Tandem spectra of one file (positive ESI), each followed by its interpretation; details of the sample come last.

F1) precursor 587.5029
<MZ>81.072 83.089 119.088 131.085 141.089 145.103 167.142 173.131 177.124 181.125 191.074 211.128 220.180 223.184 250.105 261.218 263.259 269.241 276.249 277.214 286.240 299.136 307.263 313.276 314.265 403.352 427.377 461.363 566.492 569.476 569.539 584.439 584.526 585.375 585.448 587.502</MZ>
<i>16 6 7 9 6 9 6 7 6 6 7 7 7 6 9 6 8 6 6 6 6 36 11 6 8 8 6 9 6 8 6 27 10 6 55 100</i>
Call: Tentative composition C38H67O4+. This scan alone may not settle the call. Retention time: 12.6 min.

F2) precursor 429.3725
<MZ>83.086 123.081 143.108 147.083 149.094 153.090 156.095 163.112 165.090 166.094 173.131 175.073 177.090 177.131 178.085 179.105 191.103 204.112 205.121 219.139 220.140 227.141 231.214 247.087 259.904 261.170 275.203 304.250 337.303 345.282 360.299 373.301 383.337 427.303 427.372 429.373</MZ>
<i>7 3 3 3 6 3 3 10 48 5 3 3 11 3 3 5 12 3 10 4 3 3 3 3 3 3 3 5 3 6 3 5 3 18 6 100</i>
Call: Tentative composition C29H49O2+. Retention time: 12.7 min.
Assigned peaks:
83.086 C6H11+
123.081 C8H11O+
153.090 C9H13O2+
163.112 C11H15O+
165.090 C10H13O2+
173.131 C13H17+
177.090 C11H13O2+
179.105 C11H15O2+
205.121 C13H17O2+
227.141 C16H19O+
429.373 C29H49O2+ precursor

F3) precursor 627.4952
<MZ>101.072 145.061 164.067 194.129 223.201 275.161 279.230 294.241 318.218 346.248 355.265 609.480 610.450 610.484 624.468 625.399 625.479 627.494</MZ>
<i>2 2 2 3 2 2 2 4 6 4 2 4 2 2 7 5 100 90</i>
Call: Tentative composition C38H68NaO5+. This ion alone may not settle the call. Retention time: 12.6 min.

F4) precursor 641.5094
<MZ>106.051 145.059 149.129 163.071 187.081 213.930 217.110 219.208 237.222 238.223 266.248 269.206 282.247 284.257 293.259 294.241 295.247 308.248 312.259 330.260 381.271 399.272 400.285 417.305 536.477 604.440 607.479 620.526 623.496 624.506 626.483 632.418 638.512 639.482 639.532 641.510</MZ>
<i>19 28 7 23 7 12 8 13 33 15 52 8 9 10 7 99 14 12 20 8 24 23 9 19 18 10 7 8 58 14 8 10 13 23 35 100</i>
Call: C36H69N2O7+; most likely C36H68N2O7 as [M+H]+. No structure assigned. Retention time: 12.7 min.
Structure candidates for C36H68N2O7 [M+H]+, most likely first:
CC(C)CCCCCCCCCCCC(=O)OC(CCCCCCCCCCC(C)C)CC(=O)NCC(=O)NC(CO)C(=O)O 0.19
Topostin D (D640), CCCCCCCCCCCCCC(CC(=O)NCC(=O)NC(CO)C(=O)O)OC(=O)CCCCCCCCCCCC(C)C 0.15
NAGlySer 15:0/16:0, CCCCCCCCCCCCCCC(=O)OC(CCCCCCCC)CCCCCCC(=O)NCC(=O)NC(CO)C(=O)O 0.14
other 0.52
Assigned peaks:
106.051 C3H8NO3+
145.059 C5H9N2O3+
163.071 C5H11N2O4+
219.208 C16H27+
237.222 C16H29O+
266.248 C17H32NO+
284.257 C17H34NO2+
293.259 C18H33N2O+
294.241 C18H32NO2+
399.272 C22H39O6+
623.496 C36H67N2O6+ loss of H2O
641.510 C36H69N2O7+ precursor

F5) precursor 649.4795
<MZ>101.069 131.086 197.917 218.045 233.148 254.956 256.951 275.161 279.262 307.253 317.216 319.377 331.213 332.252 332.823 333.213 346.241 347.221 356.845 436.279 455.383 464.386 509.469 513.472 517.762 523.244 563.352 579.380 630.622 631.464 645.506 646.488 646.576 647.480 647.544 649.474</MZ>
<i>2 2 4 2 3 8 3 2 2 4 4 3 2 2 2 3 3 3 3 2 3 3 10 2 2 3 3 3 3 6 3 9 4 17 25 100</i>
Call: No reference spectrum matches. Formula: undetermined. Fragments with one fitting formula: 131.086 C10H11+, 101.069 C4H9N2O+. Retention time: 12.6 min.

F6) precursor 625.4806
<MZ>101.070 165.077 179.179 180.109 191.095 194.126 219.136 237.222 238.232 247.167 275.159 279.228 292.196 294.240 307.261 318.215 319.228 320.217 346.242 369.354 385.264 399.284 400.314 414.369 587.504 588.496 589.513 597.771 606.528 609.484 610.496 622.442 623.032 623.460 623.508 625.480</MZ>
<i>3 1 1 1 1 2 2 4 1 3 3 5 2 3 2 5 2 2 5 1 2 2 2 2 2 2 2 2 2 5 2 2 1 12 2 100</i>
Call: Tentative composition C38H66NaO5+. This ion alone may not settle the call. Retention time: 12.7 min.

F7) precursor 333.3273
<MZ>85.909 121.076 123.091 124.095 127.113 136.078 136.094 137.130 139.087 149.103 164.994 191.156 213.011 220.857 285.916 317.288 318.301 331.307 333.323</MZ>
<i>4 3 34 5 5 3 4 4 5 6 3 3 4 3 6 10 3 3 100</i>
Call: Tentative composition C22H41N2+. This scan alone may not settle the call. Retention time: 12.6 min.

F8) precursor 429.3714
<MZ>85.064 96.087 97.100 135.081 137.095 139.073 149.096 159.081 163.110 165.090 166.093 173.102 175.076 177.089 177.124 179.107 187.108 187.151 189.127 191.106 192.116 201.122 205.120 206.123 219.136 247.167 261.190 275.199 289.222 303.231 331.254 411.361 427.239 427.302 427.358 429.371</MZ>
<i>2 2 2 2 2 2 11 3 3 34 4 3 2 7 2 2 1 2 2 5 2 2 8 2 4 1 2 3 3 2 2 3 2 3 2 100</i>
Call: Composition C29H49O2+; not identified further. Likely class: Prenol lipids. This scan alone may not settle the call. Retention time: 12.7 min.
Assigned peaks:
85.064 C5H9O+
97.100 C7H13+
135.081 C9H11O+
137.095 C9H13O+
149.096 C10H13O+
165.090 C10H13O2+
175.076 C11H11O2+
177.089 C11H13O2+
179.107 C11H15O2+
189.127 C13H17O+
191.106 C12H15O2+
205.120 C13H17O2+
219.136 C14H19O2+
247.167 C16H23O2+
275.199 C18H27O2+
303.231 C20H31O2+
411.361 C29H47O+ loss of H2O
429.371 C29H49O2+ precursor

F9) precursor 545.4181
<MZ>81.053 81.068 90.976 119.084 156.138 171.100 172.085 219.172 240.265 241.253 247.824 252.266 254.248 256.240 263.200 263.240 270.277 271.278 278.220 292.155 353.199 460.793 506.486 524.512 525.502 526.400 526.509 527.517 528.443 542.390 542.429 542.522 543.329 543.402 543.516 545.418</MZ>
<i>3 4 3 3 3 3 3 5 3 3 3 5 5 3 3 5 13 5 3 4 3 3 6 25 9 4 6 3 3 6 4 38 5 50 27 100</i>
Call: Tentative composition C34H57O5+. Retention time: 12.6 min.

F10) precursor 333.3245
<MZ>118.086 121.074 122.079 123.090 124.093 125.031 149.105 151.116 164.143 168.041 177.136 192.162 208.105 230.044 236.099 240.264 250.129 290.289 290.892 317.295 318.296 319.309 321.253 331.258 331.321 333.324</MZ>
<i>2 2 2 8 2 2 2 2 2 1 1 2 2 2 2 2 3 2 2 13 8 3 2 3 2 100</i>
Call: Tentative composition C22H41N2+. Retention time: 12.7 min.

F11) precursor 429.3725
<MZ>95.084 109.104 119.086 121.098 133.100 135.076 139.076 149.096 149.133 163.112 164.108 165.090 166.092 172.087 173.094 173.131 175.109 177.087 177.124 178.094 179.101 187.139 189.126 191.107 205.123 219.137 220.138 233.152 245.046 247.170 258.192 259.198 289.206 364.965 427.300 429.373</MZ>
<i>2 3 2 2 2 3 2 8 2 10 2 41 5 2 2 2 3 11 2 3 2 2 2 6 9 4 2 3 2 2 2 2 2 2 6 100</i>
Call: Composition C29H49O2+; not identified further. This scan alone may not settle the call. Retention time: 12.7 min.
Assigned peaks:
119.086 C9H11+
133.100 C10H13+
149.096 C10H13O+
149.133 C11H17+
163.112 C11H15O+
165.090 C10H13O2+
173.094 C12H13O+
173.131 C13H17+
189.126 C13H17O+
191.107 C12H15O2+
219.137 C14H19O2+
233.152 C15H21O2+
247.170 C16H23O2+
429.373 C29H49O2+ precursor

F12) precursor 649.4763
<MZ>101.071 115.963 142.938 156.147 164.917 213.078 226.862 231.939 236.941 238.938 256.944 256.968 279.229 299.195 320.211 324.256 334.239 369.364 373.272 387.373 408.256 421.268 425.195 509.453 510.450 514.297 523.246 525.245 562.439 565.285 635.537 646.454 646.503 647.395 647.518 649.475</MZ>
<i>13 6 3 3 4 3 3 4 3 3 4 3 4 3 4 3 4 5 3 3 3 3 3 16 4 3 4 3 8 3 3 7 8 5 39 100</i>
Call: Tentative composition C40H66NaO5+. This ion alone may not settle the call. Retention time: 12.5 min.

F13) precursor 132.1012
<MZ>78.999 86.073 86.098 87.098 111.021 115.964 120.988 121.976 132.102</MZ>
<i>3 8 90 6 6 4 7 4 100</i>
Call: Composition C6H14NO2+; not identified further. This scan alone may not settle the call. Retention time: 12.7 min.

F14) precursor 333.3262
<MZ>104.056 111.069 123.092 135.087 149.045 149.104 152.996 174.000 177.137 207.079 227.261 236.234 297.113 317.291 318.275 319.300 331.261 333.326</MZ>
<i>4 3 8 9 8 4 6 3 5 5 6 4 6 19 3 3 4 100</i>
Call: Tentative composition C22H41N2+. This scan alone may not settle the call. Retention time: 12.7 min.

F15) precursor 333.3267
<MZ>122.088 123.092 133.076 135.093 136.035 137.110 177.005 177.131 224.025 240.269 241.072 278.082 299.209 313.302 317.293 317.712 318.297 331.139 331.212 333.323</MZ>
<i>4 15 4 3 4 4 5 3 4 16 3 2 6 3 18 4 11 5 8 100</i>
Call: Tentative composition C22H41N2+. This scan alone may not settle the call. Retention time: 12.6 min.

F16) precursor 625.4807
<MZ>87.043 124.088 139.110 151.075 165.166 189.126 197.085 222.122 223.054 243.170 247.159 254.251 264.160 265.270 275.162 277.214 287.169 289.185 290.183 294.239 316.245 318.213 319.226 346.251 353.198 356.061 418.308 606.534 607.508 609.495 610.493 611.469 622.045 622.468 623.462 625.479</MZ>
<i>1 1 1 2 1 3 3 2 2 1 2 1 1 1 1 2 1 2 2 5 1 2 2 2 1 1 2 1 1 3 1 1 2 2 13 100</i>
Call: Tentative composition C38H66NaO5+. This ion alone may not settle the call. Retention time: 12.7 min.

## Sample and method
Source: Mus musculus
MS platform: maXis
Run details: extract: ethanol-water (9:1); health: FVB, NASH driven HCC; antibiotics: none; material: feces; method: reverse phase C18, ESI positive, maXis Impact HD; time: 5 months; strain: FVB; treatment: high-fat diet
Data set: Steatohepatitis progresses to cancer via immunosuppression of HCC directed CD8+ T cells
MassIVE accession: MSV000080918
